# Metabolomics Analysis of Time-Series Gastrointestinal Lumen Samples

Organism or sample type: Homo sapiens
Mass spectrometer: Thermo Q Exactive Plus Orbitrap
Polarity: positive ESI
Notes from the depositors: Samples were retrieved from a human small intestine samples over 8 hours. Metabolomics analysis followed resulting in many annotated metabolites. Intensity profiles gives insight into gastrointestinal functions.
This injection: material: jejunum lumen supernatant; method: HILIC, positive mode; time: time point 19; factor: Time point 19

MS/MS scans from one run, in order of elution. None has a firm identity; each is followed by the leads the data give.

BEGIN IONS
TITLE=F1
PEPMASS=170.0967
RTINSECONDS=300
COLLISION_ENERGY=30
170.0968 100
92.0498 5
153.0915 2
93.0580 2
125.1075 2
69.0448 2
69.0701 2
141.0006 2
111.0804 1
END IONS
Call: Ion formula C12H12N+; adduct and structure open.

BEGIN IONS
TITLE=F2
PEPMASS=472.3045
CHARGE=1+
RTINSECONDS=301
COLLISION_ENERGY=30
472.3044 100 C26H43NNaO5+ precursor
454.2934 6 C26H41NNaO4+ loss of H2O
397.2721 6 C24H38NaO3+ loss of C2H5NO2
196.8761 1
118.0702 1
98.0214 1 C2H5NNaO2+
END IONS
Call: [M+Na]+ of C26H43NO5; best candidate, uncertain: glycodeoxycholic acid, CC(CCC(=O)NCC(=O)O)C1CCC2C3CCC4CC(O)CCC4(C)C3CC(O)C12C. Likely class: Steroids and steroid derivatives. Estimated probability 0.53.
Possible structures for C26H43NO5 [M+Na]+ (probability): glycodeoxycholic acid, CC(CCC(=O)NCC(=O)O)C1CCC2C3CCC4CC(O)CCC4(C)C3CC(O)C12C, p=0.53; CC(CCC(=O)NCC(=O)O)C1CCC2C3C(O)CC4CCCCC4(C)C3CC(O)C12C (in silico), p=0.06; Glycohyodeoxycholic acid, CC(CCC(=O)NCC(=O)O)C1CCC2C3CC(O)C4CC(O)CCC4(C)C3CCC12C, p=0.04; other, p=0.37

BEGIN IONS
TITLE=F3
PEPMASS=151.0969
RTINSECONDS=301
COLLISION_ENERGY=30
89.0599 100 C4H9O2+ loss of C2H6O2
107.0702 3
151.0970 3 C6H15O4+ precursor
109.0650 2
END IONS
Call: Likely formula C6H14O4 ([M+H]+, ion C6H15O4+). Estimated probability 0.87.
Possible structures for C6H14O4 [M+H]+ (probability): Triethylene glycol, OCCOCCOCCO, p=0.41; other, p=0.59

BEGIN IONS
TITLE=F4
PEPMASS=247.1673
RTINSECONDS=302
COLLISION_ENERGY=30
124.0873 100 C6H10N3+
247.1678 5 C12H19N6+ precursor
146.1182 5
148.0873 3
END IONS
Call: Ion formula probably C12H19N6+. Estimated probability 0.74.

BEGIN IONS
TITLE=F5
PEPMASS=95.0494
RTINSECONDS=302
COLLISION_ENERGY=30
95.0494 100 C6H7O+ precursor
67.0545 27 C5H7+ loss of CO
50.0276 10
END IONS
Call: Ion formula C6H7O+; adduct and structure open. This scan alone may not settle the call. Estimated probability 0.92.

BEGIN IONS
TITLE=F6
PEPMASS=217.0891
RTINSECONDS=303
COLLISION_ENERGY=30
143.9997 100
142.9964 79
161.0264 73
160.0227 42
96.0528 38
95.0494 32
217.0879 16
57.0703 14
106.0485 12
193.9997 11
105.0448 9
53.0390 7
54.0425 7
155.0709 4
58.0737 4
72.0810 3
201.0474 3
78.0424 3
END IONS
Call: Reads as magnesium adduct ion (MgC4H16N3O4Na+). Estimated probability 0.55.

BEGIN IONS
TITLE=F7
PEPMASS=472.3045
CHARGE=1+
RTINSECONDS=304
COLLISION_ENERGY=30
472.3046 100 C26H43NNaO5+ precursor
454.2947 7 C26H41NNaO4+ loss of H2O
397.2726 5 C24H38NaO3+ loss of C2H5NO2
98.0214 1 C2H5NNaO2+
118.0706 1
END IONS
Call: [M+Na]+ of C26H43NO5; best candidate, uncertain: glycodeoxycholic acid, CC(CCC(=O)NCC(=O)O)C1CCC2C3CCC4CC(O)CCC4(C)C3CC(O)C12C. Estimated probability 0.55.
Possible structures for C26H43NO5 [M+Na]+ (probability): glycodeoxycholic acid, CC(CCC(=O)NCC(=O)O)C1CCC2C3CCC4CC(O)CCC4(C)C3CC(O)C12C, p=0.55; Glycoursodeoxycholic acid, CC(CCC(=O)NCC(=O)O)C1CCC2C3C(O)CC4CC(O)CCC4(C)C3CCC12C, p=0.07; Glycohyodeoxycholic acid, CC(CCC(=O)NCC(=O)O)C1CCC2C3CC(O)C4CC(O)CCC4(C)C3CCC12C, p=0.04; other, p=0.34

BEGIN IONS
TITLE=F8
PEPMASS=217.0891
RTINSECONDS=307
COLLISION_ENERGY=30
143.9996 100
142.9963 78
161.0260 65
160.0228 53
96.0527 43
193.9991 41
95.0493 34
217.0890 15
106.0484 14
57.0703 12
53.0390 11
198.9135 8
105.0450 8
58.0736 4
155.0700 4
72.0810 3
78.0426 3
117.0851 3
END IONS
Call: Reads as magnesium adduct ion (MgC4H16N3O4Na+). Estimated probability 0.55.

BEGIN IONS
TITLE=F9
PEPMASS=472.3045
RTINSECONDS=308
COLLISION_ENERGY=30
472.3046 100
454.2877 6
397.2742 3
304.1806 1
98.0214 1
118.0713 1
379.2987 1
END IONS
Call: Ion formula C26H43NNaO5+; adduct and structure open. This scan alone may not settle the call.

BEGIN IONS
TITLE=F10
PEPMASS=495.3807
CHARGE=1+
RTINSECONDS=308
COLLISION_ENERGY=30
414.3008 100 C26H40NO3+ loss of C2H11NO2
432.3118 20 C26H42NO4+ loss of C2H9NO
339.2690 19
321.2597 13
76.0395 5 C2H6NO2+
229.1577 4
215.1788 3
50.0502 3
END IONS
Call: Likely formula C28H47NO5 ([M+NH4]+, ion C28H51N2O5+). Estimated probability 0.74.
Possible structures for C28H47NO5 [M+NH4]+ (probability): CCOC(=O)CNC(=O)CCC(C)C1CCC2C3CCC4CC(O)CCC4(C)C3CC(O)C12C, p=0.06; CCOC(=O)CNC(=O)CCC(C)C1CCC2C3C(O)CC4CC(O)CCC4(C)C3CCC12C, p=0.06; CCOC1CCC2(C)C(C1)CC(O)C1C2CCC2(C)C(C(C)CCC(=O)NCC(=O)O)CCC12 (in silico), p=0.03; other, p=0.85

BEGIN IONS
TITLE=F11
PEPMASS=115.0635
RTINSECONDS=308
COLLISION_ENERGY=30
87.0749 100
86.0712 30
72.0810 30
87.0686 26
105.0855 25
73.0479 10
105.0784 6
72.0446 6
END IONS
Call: Small ions: 72.0446 C3H6NO+. The spectrum may be mixed.

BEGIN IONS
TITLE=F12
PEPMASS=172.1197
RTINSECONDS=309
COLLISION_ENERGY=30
59.0607 100 C2H7N2+
111.0919 6
114.0664 5 C4H8N3O+ loss of C2H6N2
109.1015 4
90.0746 4
152.8520 4
146.1271 4
78.0927 4
END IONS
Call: Likely formula C6H13N5O ([M+H]+, ion C6H14N5O+). This scan alone may not settle the call. Estimated probability 0.82.
Possible structures for C6H13N5O [M+H]+ (probability): 2-amino-1-methyl-3,4,5,7,8,9-hexahydro-2H-purin-6-one, CN1C(=O)C2NCNC2NC1N, p=0.32; 2-(methylamino)-1,2,3,4,5,7,8,9-octahydropurin-6-one, CNC1NC(=O)C2NCNC2N1, p=0.15; 2,4,5-tris(methylamino)-1H-pyrazol-3-one, CNc1[nH]n(NC)c(=O)c1NC, p=0.05; other, p=0.48

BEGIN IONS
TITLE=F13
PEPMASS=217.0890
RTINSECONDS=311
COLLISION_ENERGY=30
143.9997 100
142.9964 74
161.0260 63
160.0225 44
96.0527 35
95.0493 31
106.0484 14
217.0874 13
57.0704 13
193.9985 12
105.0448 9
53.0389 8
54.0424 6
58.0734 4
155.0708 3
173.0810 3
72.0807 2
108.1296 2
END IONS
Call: Reads as magnesium adduct ion (MgC4H16N3O4Na+). Estimated probability 0.55.

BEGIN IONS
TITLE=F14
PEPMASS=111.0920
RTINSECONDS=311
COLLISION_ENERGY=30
111.0919 100 C6H11N2+ precursor
70.0653 23 C4H8N+ loss of C2H3N
69.0236 1
END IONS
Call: Ion formula C6H11N2+; adduct and structure open. This scan alone may not settle the call. Estimated probability 0.97.

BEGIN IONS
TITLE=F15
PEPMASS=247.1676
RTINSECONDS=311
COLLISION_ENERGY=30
124.0873 100 C6H10N3+
247.1680 5 C12H19N6+ precursor
148.0874 4 C8H10N3+ loss of C4H9N3
END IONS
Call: Ion formula C12H19N6+; adduct and structure open. This scan alone may not settle the call. Estimated probability 0.98.

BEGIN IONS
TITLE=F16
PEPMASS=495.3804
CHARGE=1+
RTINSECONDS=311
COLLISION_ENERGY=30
414.3010 100 C26H40NO3+ loss of C2H11NO2
432.3102 20
339.2688 16
196.8629 12
76.0395 11 C2H6NO2+
495.3775 10 C28H51N2O5+ precursor
321.2580 5
215.1805 4
450.3199 3
414.2376 3
201.1655 3
177.1280 3
149.1319 2
END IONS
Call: Likely formula C28H47NO5 ([M+NH4]+, ion C28H51N2O5+). Estimated probability 0.73.
Possible structures for C28H47NO5 [M+NH4]+ (probability): CCOC(=O)CNC(=O)CCC(C)C1CCC2C3CCC4CC(O)CCC4(C)C3CC(O)C12C, p=0.06; CCOC(=O)CNC(=O)CCC(C)C1CCC2C3C(O)CC4CC(O)CCC4(C)C3CCC12C, p=0.06; CCOC1CCC2(C)C(C1)CC(O)C1C2CCC2(C)C(C(C)CCC(=O)NCC(=O)O)CCC12 (in silico), p=0.03; other, p=0.85

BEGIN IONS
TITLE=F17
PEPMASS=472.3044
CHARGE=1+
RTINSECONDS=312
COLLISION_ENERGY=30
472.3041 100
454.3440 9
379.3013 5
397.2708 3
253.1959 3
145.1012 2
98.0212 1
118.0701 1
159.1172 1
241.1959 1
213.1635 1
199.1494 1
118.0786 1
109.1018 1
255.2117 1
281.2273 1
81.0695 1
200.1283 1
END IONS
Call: Ion formula C26H43NNaO5+; adduct and structure open.

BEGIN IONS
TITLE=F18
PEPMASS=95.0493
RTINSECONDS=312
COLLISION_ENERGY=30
95.0493 100 C6H7O+ precursor
67.0543 21 C5H7+ loss of CO
53.0388 10 C4H5+ loss of C2H2O
END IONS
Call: Likely formula C6H6O ([M+H]+, ion C6H7O+). Estimated probability 0.86.
Possible structures for C6H6O [M+H]+ (probability): Phenol, Oc1ccccc1, p=0.41; bicyclo[2.2.0]hex-5-en-2-one, O=C1CC2C=CC12, p=0.04; other, p=0.55

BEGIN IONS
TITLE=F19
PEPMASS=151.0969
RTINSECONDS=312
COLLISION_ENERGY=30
89.0598 100 C4H9O2+ loss of C2H6O2
147.1398 3
81.1124 3
118.8683 3
END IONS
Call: Likely formula C6H14O4 ([M+H]+, ion C6H15O4+). Estimated probability 0.84.
Possible structures for C6H14O4 [M+H]+ (probability): Triethylene glycol, OCCOCCOCCO, p=0.41; other, p=0.59

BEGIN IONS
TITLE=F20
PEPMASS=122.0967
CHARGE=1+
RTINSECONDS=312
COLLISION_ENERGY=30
122.0967 100 C8H12N+ precursor
79.0544 1 C6H7+ loss of C2H5N
107.0733 1 C7H9N+•
END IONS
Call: Likely formula C8H11N ([M+H]+, ion C8H12N+). This scan alone may not settle the call. Estimated probability 0.71.
Possible structures for C8H11N [M+H]+ (probability): 2,4,6-Trimethylpyridine, Cc1cc(C)nc(C)c1, p=0.33; 2,6-Xylidine, Cc1cccc(C)c1N, p=0.03; other, p=0.64

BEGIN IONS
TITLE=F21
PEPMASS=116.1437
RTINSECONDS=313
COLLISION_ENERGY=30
116.1436 100 C7H18N+ precursor
74.0966 86 C4H12N+ loss of C3H6
57.9638 5
END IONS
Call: Likely formula C7H17N ([M+H]+, ion C7H18N+). Likely class: Organonitrogen compounds. This scan alone may not settle the call. Estimated probability 0.82.
Possible structures for C7H17N [M+H]+ (probability): CCCN(CC)CC, p=0.24; Heptylamine, CCCCCCCN, p=0.08; N-methyl-N-propan-2-ylpropan-2-amine, CC(C)N(C)C(C)C, p=0.04; other, p=0.64

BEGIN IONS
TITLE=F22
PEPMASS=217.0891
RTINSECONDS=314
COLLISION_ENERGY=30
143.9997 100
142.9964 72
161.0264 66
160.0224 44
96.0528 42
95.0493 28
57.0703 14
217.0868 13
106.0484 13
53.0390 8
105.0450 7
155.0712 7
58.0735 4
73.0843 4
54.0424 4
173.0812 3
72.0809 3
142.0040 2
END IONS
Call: Reads as magnesium adduct ion (MgC4H16N3O4Na+). Estimated probability 0.55.

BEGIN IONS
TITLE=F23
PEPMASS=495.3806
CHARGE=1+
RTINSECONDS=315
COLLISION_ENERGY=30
414.3013 100 C26H40NO3+ loss of C2H11NO2
432.3111 22 C26H42NO4+ loss of C2H9NO
196.8617 18
339.2698 16
321.2573 6
76.0393 5 C2H6NO2+
215.1795 4
304.1826 3
245.1898 3
377.0992 3
107.0856 3
158.0812 2
255.8994 2
86.0489 2
62.9919 2
END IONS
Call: Likely formula C28H47NO5 ([M+NH4]+, ion C28H51N2O5+). Estimated probability 0.72.
Possible structures for C28H47NO5 [M+NH4]+ (probability): CCOC(=O)CNC(=O)CCC(C)C1CCC2C3CCC4CC(O)CCC4(C)C3CC(O)C12C, p=0.06; CCOC(=O)CNC(=O)CCC(C)C1CCC2C3C(O)CC4CC(O)CCC4(C)C3CCC12C, p=0.06; CCOC1CCC2(C)C(C1)CC(O)C1C2CCC2(C)C(C(C)CCC(=O)NCC(=O)O)CCC12 (in silico), p=0.03; other, p=0.85

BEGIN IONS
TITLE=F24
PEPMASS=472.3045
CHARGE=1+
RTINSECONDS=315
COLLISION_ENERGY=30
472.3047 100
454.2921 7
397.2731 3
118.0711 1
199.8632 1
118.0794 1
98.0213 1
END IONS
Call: [M+Na]+ of C26H43NO5; best candidate, uncertain: glycodeoxycholic acid, CC(CCC(=O)NCC(=O)O)C1CCC2C3CCC4CC(O)CCC4(C)C3CC(O)C12C.

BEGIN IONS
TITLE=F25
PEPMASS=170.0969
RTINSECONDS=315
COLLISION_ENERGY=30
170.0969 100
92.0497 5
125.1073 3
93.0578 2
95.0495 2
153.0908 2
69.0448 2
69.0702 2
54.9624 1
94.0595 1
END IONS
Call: Ion formula C12H12N+; adduct and structure open.
